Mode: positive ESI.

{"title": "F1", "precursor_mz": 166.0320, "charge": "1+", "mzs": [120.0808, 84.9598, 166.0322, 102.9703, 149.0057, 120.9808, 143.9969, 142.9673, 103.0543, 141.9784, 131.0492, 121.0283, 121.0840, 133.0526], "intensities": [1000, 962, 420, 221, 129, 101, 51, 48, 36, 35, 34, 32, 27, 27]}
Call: Composition C8H8NOS+; not identified further. Possibly formed in the source. Much of the strong signal is not assigned to this ion. It comes off at 90 s.

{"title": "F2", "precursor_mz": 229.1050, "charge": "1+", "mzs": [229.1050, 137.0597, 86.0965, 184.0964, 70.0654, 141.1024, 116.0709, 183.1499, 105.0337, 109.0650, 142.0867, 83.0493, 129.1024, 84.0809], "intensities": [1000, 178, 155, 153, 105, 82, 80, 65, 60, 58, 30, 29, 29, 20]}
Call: Small ions: 86.0965 C5H12N+, 84.0809 C5H10N+, 70.0654 C4H8N+. Formula: undetermined. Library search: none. It comes off at 79 s.

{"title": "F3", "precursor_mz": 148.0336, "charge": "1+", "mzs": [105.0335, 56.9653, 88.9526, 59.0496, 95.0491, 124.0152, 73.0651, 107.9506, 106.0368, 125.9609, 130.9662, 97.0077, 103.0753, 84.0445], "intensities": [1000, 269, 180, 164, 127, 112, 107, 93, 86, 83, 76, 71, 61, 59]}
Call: Formula: undetermined. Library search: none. It comes off at 81 s.

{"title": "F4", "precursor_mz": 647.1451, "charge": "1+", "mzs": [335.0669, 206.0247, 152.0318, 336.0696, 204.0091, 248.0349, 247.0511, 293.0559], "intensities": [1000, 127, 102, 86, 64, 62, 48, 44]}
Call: [2M+Na]+ of C13H16N2O5S; best candidate, uncertain: Acetaminophen mercapturate, CC(=O)Nc1ccc(O)c(SCC(NC(C)=O)C(=O)O)c1. This ion alone may not settle the call. It comes off at 86 s.

{"title": "F5", "precursor_mz": 278.0147, "charge": "1+", "mzs": [156.0478, 198.0583, 108.0444, 109.0528, 154.0863, 150.0550, 199.0617, 157.0513, 172.0967, 151.0629, 84.0808, 231.1127, 232.1176, 278.0148], "intensities": [1000, 718, 675, 107, 78, 67, 41, 38, 37, 37, 19, 18, 16, 15], "label": ["C7H10NOS+ loss of C2H2O4S", "C9H12NO2S+ loss of SO3", "C6H6NO+ loss of C3H6O4S2", "C6H7NO+•", "C8H12NO2+ loss of CO3S2", "C8H8NO2+ loss of CH4O3S2", "", "", "", "", "", "", "", "C9H12NO5S2+ precursor"]}
Call: [M+H]+ of C9H11NO5S2; best candidate, uncertain: 3-(methylthio)acetaminophen sulfate, CSc1cc(NC(C)=O)ccc1OS(=O)(=O)O. It comes off at 71 s.
Candidates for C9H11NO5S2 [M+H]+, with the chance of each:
  3-(methylthio)acetaminophen sulfate, CSc1cc(NC(C)=O)ccc1OS(=O)(=O)O: 58%
  none of these: 42%

{"title": "F6", "precursor_mz": 356.1916, "charge": "1+", "mzs": [103.0390, 265.1279, 356.1916, 103.0753, 311.1336, 191.0913, 174.0136, 147.0651, 87.0441, 163.0967, 235.1180, 59.0496, 70.0656, 119.0703], "intensities": [1000, 459, 199, 179, 161, 145, 114, 101, 100, 93, 91, 77, 60, 56], "label": ["C4H7O3+", "C11H21O7+ loss of C3H9NO2", "C14H30NO9+ precursor", "C5H11O2+", "C12H23O9+ loss of C2H7N", "C8H15O5+ loss of C6H15NO4", "", "C6H11O4+", "C4H7O2+", "C7H15O4+ loss of C7H15NO5", "C10H19O6+ loss of C4H11NO3", "C3H7O+", "", "C5H11O3+"]}
Call: [M+NH4]+ of C14H26O9; best candidate, uncertain: CCOC(=O)COCCOCCOCCOCCOCC(=O)O. It comes off at 98 s.
Candidates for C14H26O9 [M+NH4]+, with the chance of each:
  CCOC(=O)COCCOCCOCCOCCOCC(=O)O: 69%
  none of these: 31%

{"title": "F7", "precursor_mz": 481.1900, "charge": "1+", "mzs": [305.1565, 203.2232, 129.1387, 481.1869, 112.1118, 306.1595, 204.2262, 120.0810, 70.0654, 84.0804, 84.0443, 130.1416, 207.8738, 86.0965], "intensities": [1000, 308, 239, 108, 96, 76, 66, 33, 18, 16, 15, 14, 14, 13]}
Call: Small ions: 129.1387 C7H17N2+, 112.1118 C7H14N+. Formula candidates: C25H29N4O4S+ (score 0.15, explains 87%). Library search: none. It comes off at 76 s.

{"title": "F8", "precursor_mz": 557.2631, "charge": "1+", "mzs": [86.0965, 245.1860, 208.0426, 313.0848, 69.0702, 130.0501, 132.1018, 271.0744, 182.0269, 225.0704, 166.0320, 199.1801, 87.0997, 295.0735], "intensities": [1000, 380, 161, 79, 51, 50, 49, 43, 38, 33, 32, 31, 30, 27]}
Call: Small ions: 130.0501 C5H8NO3+, 86.0965 C5H12N+, 69.0702 C5H9+. Formula: undetermined. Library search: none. It comes off at 87 s.

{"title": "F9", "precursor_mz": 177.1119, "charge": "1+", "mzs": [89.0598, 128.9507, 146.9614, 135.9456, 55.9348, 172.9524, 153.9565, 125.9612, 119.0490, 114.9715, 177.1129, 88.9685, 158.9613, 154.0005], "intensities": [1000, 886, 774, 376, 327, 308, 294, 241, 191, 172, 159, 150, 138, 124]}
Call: Likely inorganic or metal-containing ion. It comes off at 83 s.

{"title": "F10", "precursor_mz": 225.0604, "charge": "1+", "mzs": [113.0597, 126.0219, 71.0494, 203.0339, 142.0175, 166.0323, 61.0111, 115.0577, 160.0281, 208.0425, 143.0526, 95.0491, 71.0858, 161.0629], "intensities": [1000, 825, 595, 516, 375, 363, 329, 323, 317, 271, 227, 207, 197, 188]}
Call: Formula: undetermined. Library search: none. It comes off at 97 s.

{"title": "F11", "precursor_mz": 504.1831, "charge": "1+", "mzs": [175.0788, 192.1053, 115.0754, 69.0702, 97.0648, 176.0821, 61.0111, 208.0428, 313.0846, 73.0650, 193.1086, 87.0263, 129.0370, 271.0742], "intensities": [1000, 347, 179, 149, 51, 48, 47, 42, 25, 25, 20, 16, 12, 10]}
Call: Small ions: 115.0754 C6H11O2+, 97.0648 C6H9O+, 69.0702 C5H9+. Formula candidates: C29H30NO5S+ (score 0.24, explains 91%). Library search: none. It comes off at 96 s.

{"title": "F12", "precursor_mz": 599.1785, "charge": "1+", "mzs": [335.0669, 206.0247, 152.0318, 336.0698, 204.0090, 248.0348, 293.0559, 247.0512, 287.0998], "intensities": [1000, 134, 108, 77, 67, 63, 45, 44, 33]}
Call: Formula candidates: C34H28N2NaO7+ (score 0.20, explains 100%). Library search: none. It comes off at 90 s.

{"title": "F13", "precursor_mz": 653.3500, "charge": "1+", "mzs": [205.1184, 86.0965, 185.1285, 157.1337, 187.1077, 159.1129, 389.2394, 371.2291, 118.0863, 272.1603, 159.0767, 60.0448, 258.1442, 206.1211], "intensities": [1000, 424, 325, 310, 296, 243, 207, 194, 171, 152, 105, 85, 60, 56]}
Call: Small ions: 159.1129 C7H15N2O2+, 159.0767 C6H11N2O3+, 157.1337 C8H17N2O+, 118.0863 C5H12NO2+, 86.0965 C5H12N+, 60.0448 C2H6NO+. Formula: undetermined. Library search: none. It comes off at 93 s.

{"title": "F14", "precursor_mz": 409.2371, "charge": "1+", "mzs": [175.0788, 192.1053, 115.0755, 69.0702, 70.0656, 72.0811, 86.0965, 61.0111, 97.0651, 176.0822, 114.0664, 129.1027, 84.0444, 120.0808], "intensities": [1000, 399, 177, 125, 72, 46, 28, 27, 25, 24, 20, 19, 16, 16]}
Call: Small ions: 115.0755 C6H11O2+, 70.0656 C4H8N+, 69.0702 C5H9+. Formula: undetermined. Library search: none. It comes off at 100 s.

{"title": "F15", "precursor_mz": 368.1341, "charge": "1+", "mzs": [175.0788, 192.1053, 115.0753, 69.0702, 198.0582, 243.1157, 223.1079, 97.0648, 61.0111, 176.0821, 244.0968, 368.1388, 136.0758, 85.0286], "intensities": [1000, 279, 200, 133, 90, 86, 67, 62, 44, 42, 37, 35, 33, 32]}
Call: Small ions: 115.0753 C6H11O2+, 97.0648 C6H9O+, 69.0702 C5H9+. Formula: undetermined. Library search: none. It comes off at 71 s.

{"title": "F16", "precursor_mz": 262.1106, "charge": "1+", "mzs": [185.0809, 149.0598, 245.0841, 121.0648, 116.0706, 120.0808, 167.0703, 139.0754, 85.0285, 104.0528, 107.0491, 262.1103, 79.0543, 93.0697], "intensities": [1000, 989, 809, 797, 559, 500, 434, 296, 291, 281, 215, 128, 115, 103], "label": ["C9H13O4+ loss of C2H7NS", "C9H9O2+ loss of C2H11NO2S", "C11H17O4S+ loss of NH3", "C8H9O+ loss of C3H11NO3S", "C5H10NO2+ loss of C6H10O2S", "C8H10N+ loss of C3H10O4S", "C9H11O3+ loss of C2H9NOS", "C8H11O2+ loss of C3H9NO2S", "C4H5O2+ loss of C7H15NO2S", "C4H10NS+ loss of C7H10O4", "C7H7O+ loss of C4H13NO3S", "C11H20NO4S+ precursor", "C6H7+ loss of C5H13NO4S", "C7H9+ loss of C4H11NO4S"]}
Call: Ion formula probably C11H20NO4S+. It comes off at 98 s.

{"title": "F17", "precursor_mz": 225.1234, "charge": "1+", "mzs": [105.0335, 114.0663, 207.0763, 85.0284, 114.0913, 84.0444, 150.0548, 69.0702, 115.0752, 196.0596, 121.0650, 107.0852, 179.0696, 178.9569], "intensities": [1000, 809, 616, 406, 366, 320, 268, 246, 240, 203, 131, 122, 121, 99], "label": ["C7H5O+ loss of C4H12N2O2", "", "", "C4H5O2+ loss of C7H12N2O", "C6H12NO+ loss of C5H5NO2", "C4H6NO+ loss of C7H11NO2", "C8H8NO2+ loss of C3H9NO", "C5H9+ loss of C6H8N2O3", "C6H11O2+ loss of C5H6N2O", "", "C8H9O+ loss of C3H8N2O2", "C8H11+ loss of C3H6N2O3", "C10H11O3+ loss of CH6N2", ""]}
Call: Ion formula probably C11H17N2O3+. It comes off at 81 s.

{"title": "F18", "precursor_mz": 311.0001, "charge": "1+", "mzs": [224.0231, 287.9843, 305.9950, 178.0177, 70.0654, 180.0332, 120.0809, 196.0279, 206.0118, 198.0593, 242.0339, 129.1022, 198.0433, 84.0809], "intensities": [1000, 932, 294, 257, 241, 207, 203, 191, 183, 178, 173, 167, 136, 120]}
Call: Small ions: 84.0809 C5H10N+, 70.0654 C4H8N+. Formula: undetermined. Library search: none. It comes off at 72 s.

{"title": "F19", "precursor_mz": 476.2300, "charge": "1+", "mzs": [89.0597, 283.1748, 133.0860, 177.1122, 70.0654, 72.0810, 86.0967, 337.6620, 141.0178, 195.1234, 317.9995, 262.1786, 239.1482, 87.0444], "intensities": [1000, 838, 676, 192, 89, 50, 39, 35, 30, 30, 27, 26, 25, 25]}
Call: Small ions: 133.0860 C6H13O3+, 89.0597 C4H9O2+, 72.0810 C4H10N+, 70.0654 C4H8N+. Formula candidates: C22H38NO8S+ (score 0.17, explains 86%). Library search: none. It comes off at 77 s.

{"title": "F20", "precursor_mz": 227.1754, "charge": "1+", "mzs": [100.1121, 86.0965, 114.0662, 209.1288, 125.0712, 227.1760, 209.1653, 169.1333, 100.0757, 210.0763, 198.0583, 199.1810, 156.0476, 153.0657], "intensities": [1000, 972, 865, 623, 383, 309, 254, 171, 130, 106, 102, 81, 75, 73], "label": ["C6H14N+ loss of C6H9NO2", "C5H12N+ loss of C7H11NO2", "", "", "C6H9N2O+ loss of C6H14O", "C12H23N2O2+ precursor", "C12H21N2O+ loss of H2O", "C9H17N2O+ loss of C3H6O", "C5H10NO+ loss of C7H13NO", "", "", "C11H23N2O+ loss of CO", "", ""]}
Call: Likely formula C12H22N2O2 ([M+H]+, ion C12H23N2O2+). This scan alone may not settle the call. It comes off at 73 s.
Candidates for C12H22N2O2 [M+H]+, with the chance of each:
  1,8-diazacyclotetradecane-2,7-dione, O=C1CCCCC(=O)NCCCCCCN1: 35%
  none of these: 65%

{"title": "F21", "precursor_mz": 219.1229, "charge": "1+", "mzs": [89.0598, 113.0597, 105.0335, 133.0859, 183.1016, 210.0441, 219.1235, 87.0443, 165.0911, 99.0441, 184.1054, 69.0338, 172.9535, 84.0809], "intensities": [1000, 875, 401, 359, 233, 138, 130, 103, 101, 87, 62, 59, 55, 54], "label": ["C4H9O2+ loss of C6H10O3", "C6H9O2+ loss of C4H10O3", "C7H5O+ loss of C3H14O4", "C6H13O3+ loss of C4H6O2", "C10H15O3+ loss of 2 H2O", "", "C10H19O5+ precursor", "C4H7O2+ loss of C6H12O3", "C10H13O2+ loss of 3 H2O", "C5H7O2+ loss of C5H12O3", "", "C4H5O+ loss of C6H14O4", "", ""]}
Call: Likely formula C10H18O5 ([M+H]+, ion C10H19O5+). It comes off at 80 s.

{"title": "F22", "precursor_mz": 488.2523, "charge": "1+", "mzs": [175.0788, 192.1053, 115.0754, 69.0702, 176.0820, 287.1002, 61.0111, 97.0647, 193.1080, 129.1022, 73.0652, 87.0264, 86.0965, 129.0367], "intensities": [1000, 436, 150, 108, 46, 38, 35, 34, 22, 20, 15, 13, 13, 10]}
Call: Small ions: 115.0754 C6H11O2+, 69.0702 C5H9+. Formula: undetermined. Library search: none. It comes off at 97 s.

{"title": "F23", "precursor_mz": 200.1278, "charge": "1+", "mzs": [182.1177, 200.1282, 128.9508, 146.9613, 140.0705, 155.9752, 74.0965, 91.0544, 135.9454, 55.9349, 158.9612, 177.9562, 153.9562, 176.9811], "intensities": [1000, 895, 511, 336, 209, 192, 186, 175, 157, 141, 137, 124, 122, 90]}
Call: Composition C10H18NO3+; not identified further. It comes off at 100 s.

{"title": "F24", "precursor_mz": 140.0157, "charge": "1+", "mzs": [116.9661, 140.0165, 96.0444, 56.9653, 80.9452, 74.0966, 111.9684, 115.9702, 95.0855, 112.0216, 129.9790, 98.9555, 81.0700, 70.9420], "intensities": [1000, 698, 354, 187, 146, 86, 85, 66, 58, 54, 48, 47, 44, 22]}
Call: Formula: undetermined. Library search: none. It comes off at 94 s.

{"title": "F25", "precursor_mz": 529.2269, "charge": "1+", "mzs": [265.1158, 287.0997, 130.0499, 248.0900, 136.0757, 129.0658, 270.0734, 152.0319, 84.0445, 147.0764, 266.1195, 169.0583, 288.1027, 151.0479], "intensities": [1000, 699, 515, 124, 85, 82, 71, 70, 67, 65, 60, 58, 49, 46], "label": ["", "", "C5H8NO3+", "", "C8H10NO+", "C5H9N2O2+", "", "", "C4H6NO+", "C5H11N2O3+", "", "", "", ""]}
Call: Ion formula probably C26H33N4O8+. It comes off at 91 s.

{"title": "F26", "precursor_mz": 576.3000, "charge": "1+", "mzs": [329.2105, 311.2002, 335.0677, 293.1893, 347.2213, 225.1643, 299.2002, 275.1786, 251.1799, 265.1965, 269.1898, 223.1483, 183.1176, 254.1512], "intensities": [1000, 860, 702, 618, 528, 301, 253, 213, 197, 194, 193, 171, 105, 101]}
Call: Formula: undetermined. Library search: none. It comes off at 105 s.

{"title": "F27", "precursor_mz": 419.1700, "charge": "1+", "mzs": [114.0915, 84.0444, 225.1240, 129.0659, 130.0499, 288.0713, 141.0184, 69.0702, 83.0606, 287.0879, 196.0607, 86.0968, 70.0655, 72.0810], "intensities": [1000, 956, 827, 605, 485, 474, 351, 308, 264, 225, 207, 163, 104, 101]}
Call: Small ions: 141.0184 C6H5O4+, 130.0499 C5H8NO3+, 129.0659 C5H9N2O2+, 114.0915 C6H12NO+, 86.0968 C5H12N+, 84.0444 C4H6NO+, 83.0606 C4H7N2+, 72.0810 C4H10N+, 70.0655 C4H8N+, 69.0702 C5H9+. Formula: undetermined. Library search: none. It comes off at 102 s.

{"title": "F28", "precursor_mz": 230.1019, "charge": "1+", "mzs": [137.0597, 184.0969, 86.0965, 109.0648, 105.0335, 208.0059, 128.1069, 83.0494, 142.0863, 166.0864, 70.0655, 58.0656, 129.1021, 72.0811], "intensities": [1000, 751, 451, 409, 226, 183, 174, 173, 165, 163, 155, 152, 147, 147], "label": ["C8H9O2+ loss of C2H7NO3", "C9H14NO3+ loss of CH2O2", "C5H12N+ loss of C5H4O5", "C7H9O+ loss of C3H7NO4", "C7H5O+ loss of C3H11NO4", "", "C7H14NO+ loss of C3H2O4", "C5H7O+ loss of C5H9NO4", "C7H12NO2+ loss of C3H4O3", "C9H12NO2+ loss of CH2O2 + H2O", "C4H8N+ loss of C6H8O5", "C3H8N+ loss of C7H8O5", "", "C4H10N+ loss of C6H6O5"]}
Call: Tentatively the lipid FA 8:2;O2 amide of glycine (C10H15NO5, [M+H]+). It comes off at 78 s.

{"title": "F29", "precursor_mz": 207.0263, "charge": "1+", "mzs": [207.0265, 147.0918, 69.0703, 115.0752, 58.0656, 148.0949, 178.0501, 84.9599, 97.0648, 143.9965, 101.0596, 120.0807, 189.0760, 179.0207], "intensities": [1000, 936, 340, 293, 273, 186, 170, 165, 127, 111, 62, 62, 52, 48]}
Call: Composition C8H8NaO5+; not identified further. This ion alone may not settle the call. Much of the strong signal is not assigned to this ion. It comes off at 76 s.

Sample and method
Sample origin: Homo sapiens
Instrument: Q Exactive
Preparation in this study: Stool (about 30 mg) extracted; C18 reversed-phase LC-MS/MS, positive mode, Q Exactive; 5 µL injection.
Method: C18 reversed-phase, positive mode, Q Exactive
Clinical group: inflammatory bowel disease
Material: feces
Title: SEED - Hyperbaric
Keywords: stool
Repository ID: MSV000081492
